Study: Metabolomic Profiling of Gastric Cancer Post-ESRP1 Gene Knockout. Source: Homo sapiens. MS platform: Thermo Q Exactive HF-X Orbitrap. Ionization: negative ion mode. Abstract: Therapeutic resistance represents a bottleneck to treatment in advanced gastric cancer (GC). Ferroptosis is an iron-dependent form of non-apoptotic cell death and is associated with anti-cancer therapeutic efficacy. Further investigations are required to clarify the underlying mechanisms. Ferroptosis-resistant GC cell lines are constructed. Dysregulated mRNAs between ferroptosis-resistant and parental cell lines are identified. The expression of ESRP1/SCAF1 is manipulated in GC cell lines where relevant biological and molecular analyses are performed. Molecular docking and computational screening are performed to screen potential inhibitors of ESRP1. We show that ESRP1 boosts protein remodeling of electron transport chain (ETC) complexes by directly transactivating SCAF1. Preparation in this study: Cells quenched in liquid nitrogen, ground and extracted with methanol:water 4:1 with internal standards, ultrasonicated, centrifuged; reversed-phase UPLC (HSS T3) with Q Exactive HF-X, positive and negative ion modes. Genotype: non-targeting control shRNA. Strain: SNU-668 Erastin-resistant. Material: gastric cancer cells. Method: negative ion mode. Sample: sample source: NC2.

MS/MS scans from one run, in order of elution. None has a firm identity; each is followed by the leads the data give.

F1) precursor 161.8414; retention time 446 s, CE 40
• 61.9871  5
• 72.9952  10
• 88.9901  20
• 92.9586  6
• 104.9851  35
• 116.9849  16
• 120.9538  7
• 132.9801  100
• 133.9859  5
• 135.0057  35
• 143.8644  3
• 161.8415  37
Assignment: Reads as inorganic or metal-containing ion. Confidence 0.80. The spectrum may be mixed.

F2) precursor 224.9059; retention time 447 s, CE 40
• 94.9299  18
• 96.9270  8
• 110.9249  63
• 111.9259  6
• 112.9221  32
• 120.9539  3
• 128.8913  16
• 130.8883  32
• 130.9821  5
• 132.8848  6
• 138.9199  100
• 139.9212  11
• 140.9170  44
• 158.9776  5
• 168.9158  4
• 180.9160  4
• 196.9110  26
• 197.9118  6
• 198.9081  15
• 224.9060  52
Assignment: Reads as inorganic or metal-containing ion. Confidence 0.80.

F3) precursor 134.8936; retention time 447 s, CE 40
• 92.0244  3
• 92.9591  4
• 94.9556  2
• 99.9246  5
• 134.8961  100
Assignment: Reads as inorganic or metal-containing ion. Confidence 0.65. The spectrum may be mixed.
